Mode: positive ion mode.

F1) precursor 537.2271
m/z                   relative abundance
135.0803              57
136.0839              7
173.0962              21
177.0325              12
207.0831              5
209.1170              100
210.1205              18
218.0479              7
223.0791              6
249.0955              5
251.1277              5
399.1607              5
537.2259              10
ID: Ion C26H37N2O8S+, likely [M+H]+ of C26H36N2O8S; structure open. Confidence 0.79. Retention time: 271 s.
Peak assignments: 135.0803: C9H11O+; 173.0962: C12H13O+; 207.0831: C12H15OS+; 209.1170: C12H17O3+; 218.0479: C8H12NO4S+; 223.0791: C12H15O2S+; 249.0955: C10H17O7+; 251.1277: C14H19O4+; 399.1607: C23H27O4S+; 537.2259: C26H37N2O8S+ (precursor)
Possible structures for C26H36N2O8S [M+H]+ (probability): 0.16 CC(C)(c1ccc(OCC(O)CO)cc1)c1ccc(OCC(O)CSCC(N)C(=O)NCC(=O)O)cc1 (in silico); 0.84 not listed

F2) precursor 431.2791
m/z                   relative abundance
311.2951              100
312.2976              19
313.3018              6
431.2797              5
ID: Formula candidates: C26H39O5+ (score 0.26, explains 48%). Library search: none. Retention time: 484 s.

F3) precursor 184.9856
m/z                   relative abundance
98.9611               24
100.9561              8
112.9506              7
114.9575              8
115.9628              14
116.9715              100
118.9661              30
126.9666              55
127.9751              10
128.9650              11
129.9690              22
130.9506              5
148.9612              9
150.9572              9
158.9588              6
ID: Likely inorganic or metal-containing ion. Confidence 0.80. Retention time: 686 s.

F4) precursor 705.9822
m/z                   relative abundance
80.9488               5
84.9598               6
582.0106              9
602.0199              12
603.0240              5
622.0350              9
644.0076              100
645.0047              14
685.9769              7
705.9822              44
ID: Formula: undetermined. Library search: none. Retention time: 5 s.

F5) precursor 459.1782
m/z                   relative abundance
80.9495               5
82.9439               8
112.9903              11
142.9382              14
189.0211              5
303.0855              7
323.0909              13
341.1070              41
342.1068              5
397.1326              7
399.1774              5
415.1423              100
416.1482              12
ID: Formula: undetermined. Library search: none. Retention time: 290 s.

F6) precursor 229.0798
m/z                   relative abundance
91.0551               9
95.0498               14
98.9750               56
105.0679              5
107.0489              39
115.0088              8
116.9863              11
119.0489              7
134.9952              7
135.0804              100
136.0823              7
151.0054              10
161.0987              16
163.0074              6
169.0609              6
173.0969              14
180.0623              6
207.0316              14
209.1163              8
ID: Formula: undetermined. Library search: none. Retention time: 325 s.

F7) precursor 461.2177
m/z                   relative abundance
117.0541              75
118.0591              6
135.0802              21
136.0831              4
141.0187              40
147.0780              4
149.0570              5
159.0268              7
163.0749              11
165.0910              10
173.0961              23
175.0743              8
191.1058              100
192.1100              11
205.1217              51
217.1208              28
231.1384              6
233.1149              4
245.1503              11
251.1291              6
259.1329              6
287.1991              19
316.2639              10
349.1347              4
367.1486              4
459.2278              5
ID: Formula candidates: C26H29N4O4+ (score 0.56, explains 91%). The first would be C26H28N4O4 as [M+H]+. Assuming C26H29N4O4+: fragments: 349.1347 C24H17N2O+, 259.1329 C16H19O3+, 251.1291 C15H15N4+, 245.1503 C11H21N2O4+, 231.1384 C15H19O2+, 205.1217 C13H17O2+, 191.1058 C12H15O2+, 175.0743 C11H11O2+, 173.0961 C12H13O+, 165.0910 C10H13O2+, 163.0749 C10H11O2+, 141.0187 C6H5O4+, 135.0802 C9H11O+, 117.0541 C5H9O3+. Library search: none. Retention time: 361 s.

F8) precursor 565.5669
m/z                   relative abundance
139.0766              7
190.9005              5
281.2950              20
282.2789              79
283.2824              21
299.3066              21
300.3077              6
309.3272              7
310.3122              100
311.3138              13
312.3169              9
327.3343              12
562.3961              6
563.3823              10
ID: Best ion formula, uncertain: C36H73N2O2+. This spectrum alone may not be enough to confirm it. Retention time: 668 s.

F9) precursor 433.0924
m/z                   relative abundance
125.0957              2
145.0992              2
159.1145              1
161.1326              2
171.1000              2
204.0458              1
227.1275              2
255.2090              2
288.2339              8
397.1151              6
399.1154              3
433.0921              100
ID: Losses from the precursor: HCl to 397.1151. Small ions: 161.1326 C12H17+. Formula: undetermined. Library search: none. Retention time: 328 s.

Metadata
Organism: Homo sapiens
Acquired on: maXis
Preparation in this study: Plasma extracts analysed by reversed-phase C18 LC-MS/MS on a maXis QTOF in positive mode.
Material: blood plasma
Method: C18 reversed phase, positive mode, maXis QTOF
Title: ONR - Human-Plasma - QTOF
